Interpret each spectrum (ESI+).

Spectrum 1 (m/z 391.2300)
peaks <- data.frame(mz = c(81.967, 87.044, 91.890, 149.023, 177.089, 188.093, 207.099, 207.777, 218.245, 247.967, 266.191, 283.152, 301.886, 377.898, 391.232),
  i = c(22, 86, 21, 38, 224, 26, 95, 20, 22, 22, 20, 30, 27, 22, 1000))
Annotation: Ion C15H31N6O6+, likely [M+H]+ of C15H30N6O6; structure open. Likely class: Organonitrogen compounds. (p = 0.89). It comes off at 7.0 min.
Possible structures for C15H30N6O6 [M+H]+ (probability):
- Hexa(methoxymethyl)melamine, COCN(COC)c1nc(N(COC)COC)nc(N(COC)COC)n1: 30%
- other: 70%
Assigned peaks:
- 87.044: C4H7O2+
- 149.023: C8H5O3+
- 177.089: C7H9N6+
- 207.099: C8H11N6O+
- 391.232: C15H31N6O6+ precursor

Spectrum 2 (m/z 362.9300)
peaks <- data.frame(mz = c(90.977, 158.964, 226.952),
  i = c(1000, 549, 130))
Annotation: Reads as salt cluster ion (C2H9O10SNa6+). (p = 0.97). It comes off at 7.0 min.

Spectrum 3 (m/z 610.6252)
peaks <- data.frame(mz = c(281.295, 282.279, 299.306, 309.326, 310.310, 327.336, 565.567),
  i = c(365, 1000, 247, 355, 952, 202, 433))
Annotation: Neutral losses: C2H7N to 565.567. Ranked ion formulas (unconfirmed): C38H80N3O2+ 0.55. The first would be C38H79N3O2 as [M+H]+. If C38H80N3O2+: fragments: 565.567 C36H73N2O2+, 327.336 C20H43N2O+, 310.310 C20H40NO+, 309.326 C20H41N2+, 299.306 C18H39N2O+, 282.279 C18H36NO+, 281.295 C18H37N2+. It comes off at 7.0 min.

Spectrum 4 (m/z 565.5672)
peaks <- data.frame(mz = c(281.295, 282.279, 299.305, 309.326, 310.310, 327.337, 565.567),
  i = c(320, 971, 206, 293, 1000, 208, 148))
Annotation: [M+H]+ of C36H72N2O2; probably N-[2-(hexadecanoylamino)ethyl]octadecanamide, CCCCCCCCCCCCCCCCCC(=O)NCCNC(=O)CCCCCCCCCCCCCCC or a near isomer. Likely class: Fatty Acyls. (p = 0.73). It comes off at 7.1 min.
Possible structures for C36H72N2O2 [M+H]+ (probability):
- N-[2-(hexadecanoylamino)ethyl]octadecanamide, CCCCCCCCCCCCCCCCCC(=O)NCCNC(=O)CCCCCCCCCCCCCCC: 73%
- other: 27%
Assigned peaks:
- 281.295: C18H37N2+
- 282.279: C18H36NO+
- 299.305: C18H39N2O+
- 309.326: C20H41N2+
- 310.310: C20H40NO+
- 327.337: C20H43N2O+
- 565.567: C36H73N2O2+ precursor

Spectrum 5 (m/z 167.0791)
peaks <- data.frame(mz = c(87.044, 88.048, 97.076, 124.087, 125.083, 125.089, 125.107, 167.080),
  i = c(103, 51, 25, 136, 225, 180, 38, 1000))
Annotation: Small ions: 125.083 C5H9N4+, 97.076 C5H9N2+, 87.044 C4H7O2+. It comes off at 7.1 min.

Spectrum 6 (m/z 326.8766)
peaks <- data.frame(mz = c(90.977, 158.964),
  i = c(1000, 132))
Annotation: Reads as salt cluster ion (C2H4O4Cl2F3Na3K+). This scan alone may not settle the call. (p = 0.94). It comes off at 7.1 min.

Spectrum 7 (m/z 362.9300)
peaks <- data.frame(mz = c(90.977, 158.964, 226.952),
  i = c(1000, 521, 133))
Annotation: Reads as salt cluster ion (C2H9O10SNa6+). (p = 0.97). It comes off at 7.1 min.

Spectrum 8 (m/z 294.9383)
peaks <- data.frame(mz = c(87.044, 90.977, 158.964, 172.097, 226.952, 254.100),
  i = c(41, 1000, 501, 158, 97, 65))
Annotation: Reads as inorganic or metal-containing ion. (p = 0.80). It comes off at 7.2 min.

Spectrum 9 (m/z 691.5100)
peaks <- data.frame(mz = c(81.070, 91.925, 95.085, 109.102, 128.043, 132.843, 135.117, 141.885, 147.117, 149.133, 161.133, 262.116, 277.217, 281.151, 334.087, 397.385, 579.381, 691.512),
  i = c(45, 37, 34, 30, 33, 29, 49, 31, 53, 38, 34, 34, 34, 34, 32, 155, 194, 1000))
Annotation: Tentative composition C37H73NO8P+. What was isolated is the M+1 isotope of that ion. (p = 0.53). It comes off at 7.2 min.

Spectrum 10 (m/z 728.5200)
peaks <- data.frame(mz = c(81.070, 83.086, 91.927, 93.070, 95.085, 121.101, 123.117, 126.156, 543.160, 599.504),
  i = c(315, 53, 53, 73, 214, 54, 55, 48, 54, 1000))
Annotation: [M+NH4]+ of C40H71O8P; a weak lead is CCCCCC=CCC=CCCCCCCCC(=O)OCC(COP(=O)(O)OC)OC(=O)CCCCCCCC=CCC=CCCCCC or something close to it. This scan alone may not settle the call. (p = 0.63). It comes off at 7.2 min.
Possible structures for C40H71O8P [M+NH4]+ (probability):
- CCCCCC=CCC=CCCCCCCCC(=O)OCC(COP(=O)(O)OC)OC(=O)CCCCCCCC=CCC=CCCCCC: 63%
- other: 37%
Assigned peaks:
- 81.070: C6H9+
- 83.086: C6H11+
- 93.070: C7H9+
- 95.085: C7H11+
- 121.101: C9H13+
- 123.117: C9H15+
- 599.504: C39H67O4+

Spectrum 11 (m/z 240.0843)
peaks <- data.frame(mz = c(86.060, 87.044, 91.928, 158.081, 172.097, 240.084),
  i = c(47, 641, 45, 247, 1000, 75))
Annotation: Small ions: 172.097 C8H14NO3+, 158.081 C7H12NO3+, 87.044 C4H7O2+. Ranked ion formulas (unconfirmed): C9H15NNaO5+ 0.20. It comes off at 7.3 min.

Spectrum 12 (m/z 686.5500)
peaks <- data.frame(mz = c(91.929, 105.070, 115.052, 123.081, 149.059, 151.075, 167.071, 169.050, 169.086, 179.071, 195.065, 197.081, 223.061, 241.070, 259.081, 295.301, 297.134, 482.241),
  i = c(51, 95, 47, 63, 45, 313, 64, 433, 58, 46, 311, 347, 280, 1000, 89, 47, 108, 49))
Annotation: Small ions: 169.086 C9H13O3+, 167.071 C9H11O3+, 123.081 C8H11O+, 105.070 C8H9+. It comes off at 7.3 min.

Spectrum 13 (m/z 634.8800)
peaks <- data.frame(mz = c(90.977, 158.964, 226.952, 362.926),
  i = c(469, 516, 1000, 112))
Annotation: Reads as inorganic or metal-containing ion. (p = 0.80). It comes off at 7.3 min.

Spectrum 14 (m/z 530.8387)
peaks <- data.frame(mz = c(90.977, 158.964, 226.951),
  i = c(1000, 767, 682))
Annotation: Reads as salt cluster ion (C5H9O12Cl2Na7K+). (p = 0.85). It comes off at 7.3 min.

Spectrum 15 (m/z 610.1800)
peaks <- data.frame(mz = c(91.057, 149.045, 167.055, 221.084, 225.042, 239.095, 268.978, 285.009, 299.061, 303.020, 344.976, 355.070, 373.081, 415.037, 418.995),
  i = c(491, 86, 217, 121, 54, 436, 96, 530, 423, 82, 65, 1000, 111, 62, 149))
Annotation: Reads as siloxane background ion. (p = 0.95). It comes off at 7.3 min.

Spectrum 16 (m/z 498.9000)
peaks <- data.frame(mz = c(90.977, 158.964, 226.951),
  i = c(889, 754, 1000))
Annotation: Reads as salt cluster ion (C7H3O10F6Na6+). (p = 0.96). It comes off at 7.4 min.

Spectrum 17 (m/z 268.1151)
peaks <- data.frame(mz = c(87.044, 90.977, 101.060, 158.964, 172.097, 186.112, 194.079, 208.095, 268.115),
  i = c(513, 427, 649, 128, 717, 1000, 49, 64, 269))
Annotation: Ion C11H19NNaO5+, likely [M+Na]+ of C11H19NO5; structure open. Likely class: Carboxylic acids and derivatives. This ion alone may not settle the call. (p = 0.85). It comes off at 7.4 min.
Assigned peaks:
- 87.044: C4H7O2+
- 101.060: C5H9O2+
- 172.097: C8H14NO3+ (loss of C3H5NaO2)
- 186.112: C9H16NO3+ (loss of C2H3NaO2)
- 194.079: C8H13NNaO3+ (loss of C3H6O2)
- 208.095: C9H15NNaO3+ (loss of C2H4O2)
- 268.115: C11H19NNaO5+ precursor

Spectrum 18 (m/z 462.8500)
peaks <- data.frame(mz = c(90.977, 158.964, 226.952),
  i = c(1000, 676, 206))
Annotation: Reads as salt cluster ion (C4H8O10Cl2Na6K+). (p = 0.87). It comes off at 7.4 min.

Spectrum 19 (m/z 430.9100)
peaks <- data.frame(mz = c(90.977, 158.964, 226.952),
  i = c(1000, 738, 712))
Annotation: Reads as inorganic or metal-containing ion. (p = 0.80). It comes off at 7.4 min.

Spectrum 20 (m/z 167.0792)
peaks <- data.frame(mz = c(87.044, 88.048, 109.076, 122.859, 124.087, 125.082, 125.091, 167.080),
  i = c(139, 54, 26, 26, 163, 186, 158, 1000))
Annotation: Small ions: 125.082 C5H9N4+, 87.044 C4H7O2+. It comes off at 7.5 min.

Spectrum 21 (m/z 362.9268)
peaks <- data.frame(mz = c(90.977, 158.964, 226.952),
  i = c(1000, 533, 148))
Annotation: Reads as salt cluster ion (C5H5O10Na6+). (p = 0.94). It comes off at 7.5 min.

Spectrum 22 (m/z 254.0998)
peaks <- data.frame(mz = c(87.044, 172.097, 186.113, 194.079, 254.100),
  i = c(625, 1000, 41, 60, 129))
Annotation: Tentatively 2-[acetyl(2-acetyloxyethyl)amino]ethyl acetate, CC(=O)OCCN(CCOC(C)=O)C(C)=O (C10H17NO5, [M+Na]+). Likely class: Carboxylic acids and derivatives. (p = 0.65). It comes off at 7.5 min.
Possible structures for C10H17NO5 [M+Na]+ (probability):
- 2-[acetyl(2-acetyloxyethyl)amino]ethyl acetate, CC(=O)OCCN(CCOC(C)=O)C(C)=O: 65%
- other: 35%
Assigned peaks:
- 87.044: C4H7O2+
- 172.097: C8H14NO3+ (loss of C2H3NaO2)
- 186.113: C9H16NO3+ (loss of CHNaO2)
- 194.079: C8H13NNaO3+ (loss of C2H4O2)
- 254.100: C10H17NNaO5+ precursor

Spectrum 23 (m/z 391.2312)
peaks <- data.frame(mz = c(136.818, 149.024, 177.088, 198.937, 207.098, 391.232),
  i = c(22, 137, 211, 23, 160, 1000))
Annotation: Likely Hexa(methoxymethyl)melamine, COCN(COC)c1nc(N(COC)COC)nc(N(COC)COC)n1 (C15H30N6O6, [M+H]+). Likely class: Organonitrogen compounds. (p = 0.78). It comes off at 7.5 min.
Possible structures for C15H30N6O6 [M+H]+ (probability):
- Hexa(methoxymethyl)melamine, COCN(COC)c1nc(N(COC)COC)nc(N(COC)COC)n1: 78%
- other: 22%
Assigned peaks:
- 149.024: C8H5O3+
- 177.088: C7H9N6+
- 391.232: C15H31N6O6+ precursor

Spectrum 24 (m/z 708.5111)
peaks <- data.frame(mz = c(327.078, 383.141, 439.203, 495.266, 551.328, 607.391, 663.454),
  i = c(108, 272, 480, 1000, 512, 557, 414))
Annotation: Neutral losses: C2H7N to 663.454. Ranked ion formulas (unconfirmed): C44H71NO4P+ 0.16. It comes off at 7.6 min.

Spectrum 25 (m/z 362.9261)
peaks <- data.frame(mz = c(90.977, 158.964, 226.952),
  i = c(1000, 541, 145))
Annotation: Reads as salt cluster ion (C5H5O10Na6+). (p = 0.94). It comes off at 7.6 min.

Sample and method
Source: Zea mays
MS platform: Q-Exactive
Preparation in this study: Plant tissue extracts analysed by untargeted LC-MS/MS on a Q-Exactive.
Sample: material: root; treatment: uninoculated control; time: time point T1
Dataset: Corn Time Laps II
